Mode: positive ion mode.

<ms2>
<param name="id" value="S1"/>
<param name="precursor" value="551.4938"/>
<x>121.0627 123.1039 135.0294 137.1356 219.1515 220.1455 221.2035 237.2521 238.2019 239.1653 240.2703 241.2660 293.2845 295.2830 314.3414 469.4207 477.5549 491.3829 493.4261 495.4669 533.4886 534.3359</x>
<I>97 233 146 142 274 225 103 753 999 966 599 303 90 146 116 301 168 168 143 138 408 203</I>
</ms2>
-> Tentative composition C35H65O4+. What was isolated is the M+2 isotope of that ion. Elutes at 41.0 min.

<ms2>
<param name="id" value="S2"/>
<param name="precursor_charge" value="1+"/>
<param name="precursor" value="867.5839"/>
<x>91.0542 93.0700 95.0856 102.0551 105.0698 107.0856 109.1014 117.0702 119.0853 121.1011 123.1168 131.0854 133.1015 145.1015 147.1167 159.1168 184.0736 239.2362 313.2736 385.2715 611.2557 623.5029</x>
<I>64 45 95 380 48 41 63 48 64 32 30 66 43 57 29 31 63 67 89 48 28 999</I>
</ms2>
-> Likely the lipid PS 41:6 (C47H80NO10P, [M+NH4]+). Elutes at 42.2 min.
Peak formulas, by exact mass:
313.2736 C19H37O3+
239.2362 C16H31O+
184.0736 C5H15NO4P+
145.1015 C11H13+
133.1015 C10H13+
131.0854 C10H11+
119.0853 C9H11+
117.0702 C9H9+
109.1014 C8H13+
107.0856 C8H11+
105.0698 C8H9+
102.0551 C4H8NO2+
95.0856 C7H11+
93.0700 C7H9+
91.0542 C7H7+

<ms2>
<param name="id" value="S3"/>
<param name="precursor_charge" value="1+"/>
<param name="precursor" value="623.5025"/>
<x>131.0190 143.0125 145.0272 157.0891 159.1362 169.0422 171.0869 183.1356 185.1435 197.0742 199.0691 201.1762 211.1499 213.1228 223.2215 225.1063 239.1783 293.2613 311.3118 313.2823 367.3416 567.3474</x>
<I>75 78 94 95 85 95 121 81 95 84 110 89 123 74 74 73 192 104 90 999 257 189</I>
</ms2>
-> Ion formula C41H67O4+; adduct and structure open. A better scan would help confirm this. Some main peaks are unassigned, so the spectrum may be mixed. Elutes at 40.4 min.

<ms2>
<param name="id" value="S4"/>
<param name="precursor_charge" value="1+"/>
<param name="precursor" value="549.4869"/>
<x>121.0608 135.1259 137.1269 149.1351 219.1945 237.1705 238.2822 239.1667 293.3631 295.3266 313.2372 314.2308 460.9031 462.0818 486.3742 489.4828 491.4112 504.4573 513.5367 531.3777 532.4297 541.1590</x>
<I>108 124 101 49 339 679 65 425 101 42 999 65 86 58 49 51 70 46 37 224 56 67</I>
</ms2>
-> Ion formula C35H65O4+; adduct and structure open. A better scan would help confirm this. Elutes at 42.2 min.

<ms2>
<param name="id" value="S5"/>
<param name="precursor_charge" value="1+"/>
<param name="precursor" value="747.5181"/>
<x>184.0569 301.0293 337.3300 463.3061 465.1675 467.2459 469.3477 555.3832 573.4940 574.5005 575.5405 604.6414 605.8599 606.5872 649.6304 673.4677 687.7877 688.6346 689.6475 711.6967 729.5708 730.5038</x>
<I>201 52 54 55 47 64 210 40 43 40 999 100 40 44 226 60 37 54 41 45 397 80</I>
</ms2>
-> C40H76O10P+; most likely C40H75O10P as [M+H]+. No structure assigned. A better scan would help confirm this. Elutes at 42.0 min.
Peak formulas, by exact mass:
575.5405 C38H71O3+

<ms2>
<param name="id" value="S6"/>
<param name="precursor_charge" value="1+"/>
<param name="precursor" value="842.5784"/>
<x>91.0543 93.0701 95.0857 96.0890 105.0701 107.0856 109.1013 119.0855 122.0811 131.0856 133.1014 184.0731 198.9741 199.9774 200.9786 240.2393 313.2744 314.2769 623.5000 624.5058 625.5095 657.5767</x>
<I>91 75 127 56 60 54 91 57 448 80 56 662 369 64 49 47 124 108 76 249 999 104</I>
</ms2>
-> Fragments with one fitting formula: 133.1014 C10H13+, 131.0856 C10H11+, 122.0811 C4H12NO3+, 119.0855 C9H11+, 109.1013 C8H13+, 107.0856 C8H11+, 105.0701 C8H9+, 95.0857 C7H11+, 93.0701 C7H9+, 91.0543 C7H7+. Elutes at 40.9 min.

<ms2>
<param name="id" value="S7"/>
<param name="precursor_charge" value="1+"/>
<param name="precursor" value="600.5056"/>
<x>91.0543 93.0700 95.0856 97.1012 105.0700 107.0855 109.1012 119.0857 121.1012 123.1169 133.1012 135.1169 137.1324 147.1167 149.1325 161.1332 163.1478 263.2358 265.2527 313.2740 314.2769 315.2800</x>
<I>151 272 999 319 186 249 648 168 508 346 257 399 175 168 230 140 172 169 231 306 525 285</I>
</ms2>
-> Fragments with one fitting formula: 163.1478 C12H19+, 161.1332 C12H17+, 149.1325 C11H17+, 147.1167 C11H15+, 137.1324 C10H17+, 135.1169 C10H15+, 133.1012 C10H13+, 123.1169 C9H15+, 121.1012 C9H13+, 119.0857 C9H11+, 109.1012 C8H13+, 107.0855 C8H11+, 105.0700 C8H9+, 97.1012 C7H13+, 95.0856 C7H11+, 93.0700 C7H9+, 91.0543 C7H7+. Elutes at 41.9 min.

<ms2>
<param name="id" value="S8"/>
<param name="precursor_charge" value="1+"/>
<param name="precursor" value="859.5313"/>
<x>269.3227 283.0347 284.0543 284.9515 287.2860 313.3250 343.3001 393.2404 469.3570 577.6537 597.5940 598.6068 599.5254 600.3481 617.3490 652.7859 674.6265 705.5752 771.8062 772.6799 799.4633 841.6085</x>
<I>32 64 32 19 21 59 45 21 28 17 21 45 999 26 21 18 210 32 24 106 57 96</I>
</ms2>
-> Likely the lipid PI 36:4 (C45H79O13P, [M+H]+). A better scan would help confirm this. Elutes at 40.8 min.
Peak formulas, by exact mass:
599.5254 C36H71O6+
343.3001 C24H39O+

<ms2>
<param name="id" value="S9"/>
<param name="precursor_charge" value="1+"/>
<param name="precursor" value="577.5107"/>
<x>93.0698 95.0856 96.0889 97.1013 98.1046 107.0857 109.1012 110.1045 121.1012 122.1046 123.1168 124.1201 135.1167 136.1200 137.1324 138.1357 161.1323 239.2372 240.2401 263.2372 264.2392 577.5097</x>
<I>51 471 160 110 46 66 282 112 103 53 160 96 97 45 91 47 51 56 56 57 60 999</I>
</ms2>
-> Fragments with one fitting formula: 161.1323 C12H17+, 137.1324 C10H17+, 135.1167 C10H15+, 123.1168 C9H15+, 121.1012 C9H13+, 109.1012 C8H13+, 107.0857 C8H11+, 97.1013 C7H13+, 95.0856 C7H11+, 93.0698 C7H9+. Elutes at 42.0 min.

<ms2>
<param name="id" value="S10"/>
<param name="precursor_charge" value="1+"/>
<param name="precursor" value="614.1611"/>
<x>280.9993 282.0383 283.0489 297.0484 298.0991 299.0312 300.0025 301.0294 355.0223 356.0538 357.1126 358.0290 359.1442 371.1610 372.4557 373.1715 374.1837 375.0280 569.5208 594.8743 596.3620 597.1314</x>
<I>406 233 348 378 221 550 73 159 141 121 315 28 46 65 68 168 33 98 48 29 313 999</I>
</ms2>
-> Reads as siloxane background ion. A better scan would help confirm this. Elutes at 40.9 min.

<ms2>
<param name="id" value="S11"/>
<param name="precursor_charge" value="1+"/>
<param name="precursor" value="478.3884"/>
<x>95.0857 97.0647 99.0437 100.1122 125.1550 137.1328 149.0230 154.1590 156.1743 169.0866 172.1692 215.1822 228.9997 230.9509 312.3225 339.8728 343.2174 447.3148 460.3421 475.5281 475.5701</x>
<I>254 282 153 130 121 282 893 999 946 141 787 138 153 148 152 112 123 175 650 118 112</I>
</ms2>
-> Tentative composition C29H52NO4+. A better scan would help confirm this. Elutes at 42.1 min.
Peak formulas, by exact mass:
172.1692 C10H22NO+
169.0866 C9H13O3+
156.1743 C10H22N+
154.1590 C10H20N+
149.0230 C8H5O3+
137.1328 C10H17+
100.1122 C6H14N+
99.0437 C5H7O2+
97.0647 C6H9O+
95.0857 C7H11+

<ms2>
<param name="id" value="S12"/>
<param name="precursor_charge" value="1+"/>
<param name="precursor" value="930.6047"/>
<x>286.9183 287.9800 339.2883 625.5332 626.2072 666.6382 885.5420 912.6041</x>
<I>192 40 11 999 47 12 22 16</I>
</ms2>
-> Tentative composition C49H89NO13P+. Elutes at 41.3 min.
Peak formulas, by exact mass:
625.5332 C38H74O4P+

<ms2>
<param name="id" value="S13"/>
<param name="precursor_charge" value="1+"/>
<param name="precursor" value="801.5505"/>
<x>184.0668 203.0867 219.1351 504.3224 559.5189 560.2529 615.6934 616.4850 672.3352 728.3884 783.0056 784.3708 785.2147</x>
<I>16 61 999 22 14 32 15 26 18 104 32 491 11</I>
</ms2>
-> Tentative composition C48H73N4O6+. Another ion of the same compound would help confirm this. Elutes at 41.0 min.

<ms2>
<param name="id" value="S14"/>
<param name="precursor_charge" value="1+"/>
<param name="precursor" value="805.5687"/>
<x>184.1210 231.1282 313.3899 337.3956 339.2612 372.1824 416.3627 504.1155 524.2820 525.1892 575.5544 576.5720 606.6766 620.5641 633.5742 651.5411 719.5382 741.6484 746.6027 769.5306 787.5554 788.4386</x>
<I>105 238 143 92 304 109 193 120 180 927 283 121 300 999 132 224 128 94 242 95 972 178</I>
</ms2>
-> Tentative composition C42H82N2O10P+. A better scan would help confirm this. Elutes at 42.1 min.

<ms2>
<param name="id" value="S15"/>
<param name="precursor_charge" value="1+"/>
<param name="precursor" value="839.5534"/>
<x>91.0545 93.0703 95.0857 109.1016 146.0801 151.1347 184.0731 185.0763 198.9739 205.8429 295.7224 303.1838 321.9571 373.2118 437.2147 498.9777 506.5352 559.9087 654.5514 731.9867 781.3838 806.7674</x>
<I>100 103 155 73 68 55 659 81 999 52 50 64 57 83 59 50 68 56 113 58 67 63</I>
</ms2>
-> Fragments with one fitting formula: 109.1016 C8H13+, 95.0857 C7H11+, 93.0703 C7H9+, 91.0545 C7H7+. Elutes at 41.6 min.

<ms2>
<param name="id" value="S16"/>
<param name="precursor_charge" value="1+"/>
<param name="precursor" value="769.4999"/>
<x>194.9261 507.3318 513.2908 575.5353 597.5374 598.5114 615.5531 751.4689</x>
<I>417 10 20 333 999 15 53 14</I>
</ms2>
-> Tentative composition C40H75NaO10P+. Another ion of the same compound would help confirm this. Elutes at 41.9 min.
Peak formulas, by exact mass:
615.5531 C37H75O6+
575.5353 C36H72NaO3+

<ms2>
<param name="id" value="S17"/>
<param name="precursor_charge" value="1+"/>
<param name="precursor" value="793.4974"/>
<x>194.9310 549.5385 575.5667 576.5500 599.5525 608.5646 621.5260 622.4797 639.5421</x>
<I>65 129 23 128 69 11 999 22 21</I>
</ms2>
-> Ion formula C42H75NaO10P+; adduct and structure open. A better scan would help confirm this. Elutes at 41.7 min.

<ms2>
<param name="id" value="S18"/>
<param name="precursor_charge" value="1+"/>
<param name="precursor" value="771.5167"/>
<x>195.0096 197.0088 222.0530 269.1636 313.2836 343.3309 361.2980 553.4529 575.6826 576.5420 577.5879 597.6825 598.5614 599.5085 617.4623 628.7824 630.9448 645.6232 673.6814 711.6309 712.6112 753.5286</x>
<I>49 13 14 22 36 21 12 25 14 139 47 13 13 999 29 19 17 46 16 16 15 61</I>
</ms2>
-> Tentative composition C42H76O10P+. Elutes at 41.8 min.

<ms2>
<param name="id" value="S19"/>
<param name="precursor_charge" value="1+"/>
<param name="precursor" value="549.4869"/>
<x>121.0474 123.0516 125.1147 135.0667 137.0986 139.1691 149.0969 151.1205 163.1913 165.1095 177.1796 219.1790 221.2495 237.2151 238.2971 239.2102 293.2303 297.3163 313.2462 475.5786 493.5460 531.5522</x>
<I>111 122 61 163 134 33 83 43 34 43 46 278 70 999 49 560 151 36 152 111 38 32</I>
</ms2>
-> Ion formula C35H65O4+; adduct and structure open. A better scan would help confirm this. Elutes at 41.0 min.

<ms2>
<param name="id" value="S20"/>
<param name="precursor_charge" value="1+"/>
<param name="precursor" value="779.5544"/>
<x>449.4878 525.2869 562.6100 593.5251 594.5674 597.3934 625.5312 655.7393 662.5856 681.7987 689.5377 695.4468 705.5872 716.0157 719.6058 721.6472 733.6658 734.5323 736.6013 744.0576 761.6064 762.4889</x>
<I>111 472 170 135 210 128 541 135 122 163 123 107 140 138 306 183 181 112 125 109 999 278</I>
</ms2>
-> Tentative composition C40H80N2O10P+. Some main peaks are unassigned, so the spectrum may be mixed. Elutes at 40.9 min.

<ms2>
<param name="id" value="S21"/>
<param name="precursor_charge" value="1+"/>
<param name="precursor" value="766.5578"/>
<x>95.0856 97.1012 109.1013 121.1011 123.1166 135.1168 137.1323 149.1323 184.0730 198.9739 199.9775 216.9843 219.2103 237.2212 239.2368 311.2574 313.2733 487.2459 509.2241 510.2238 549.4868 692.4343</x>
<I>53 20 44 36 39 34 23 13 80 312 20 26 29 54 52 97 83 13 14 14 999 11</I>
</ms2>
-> Tentative composition C40H81NO10P+. Elutes at 41.1 min.
Peak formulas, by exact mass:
549.4868 C35H65O4+
313.2733 C19H37O3+
311.2574 C19H35O3+
239.2368 C16H31O+
237.2212 C16H29O+
184.0730 C5H15NO4P+
109.1013 C8H13+
95.0856 C7H11+

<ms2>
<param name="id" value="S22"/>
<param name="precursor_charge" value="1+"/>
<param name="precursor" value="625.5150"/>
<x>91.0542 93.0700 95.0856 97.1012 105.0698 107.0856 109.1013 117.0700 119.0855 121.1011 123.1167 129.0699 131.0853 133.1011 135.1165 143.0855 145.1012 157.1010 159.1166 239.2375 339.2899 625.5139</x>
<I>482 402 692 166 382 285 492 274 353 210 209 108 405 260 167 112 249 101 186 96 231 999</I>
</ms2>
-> Ranked ion formulas (unconfirmed): C36H69N2O6+ 0.31. Fragments with one fitting formula: 159.1166 C12H15+, 157.1010 C12H13+, 145.1012 C11H13+, 143.0855 C11H11+, 135.1165 C10H15+, 133.1011 C10H13+, 131.0853 C10H11+, 129.0699 C10H9+, 123.1167 C9H15+, 121.1011 C9H13+, 119.0855 C9H11+, 117.0700 C9H9+, 109.1013 C8H13+, 107.0856 C8H11+, 105.0698 C8H9+, 97.1012 C7H13+, 95.0856 C7H11+, 93.0700 C7H9+, 91.0542 C7H7+. Elutes at 40.6 min.

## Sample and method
Sample origin: Mus musculus
Acquired on: LTQ Orbitrap Velos Pro
Preparation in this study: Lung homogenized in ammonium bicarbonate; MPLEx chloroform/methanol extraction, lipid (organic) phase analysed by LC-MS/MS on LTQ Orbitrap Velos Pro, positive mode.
Material: lung
Method: lipidomics LC-MS/MS positive mode, LTQ Orbitrap Velos Pro
Time: 1 days
Data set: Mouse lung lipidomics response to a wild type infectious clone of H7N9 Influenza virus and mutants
Tags: omics, lipidomics, H7N9
Repository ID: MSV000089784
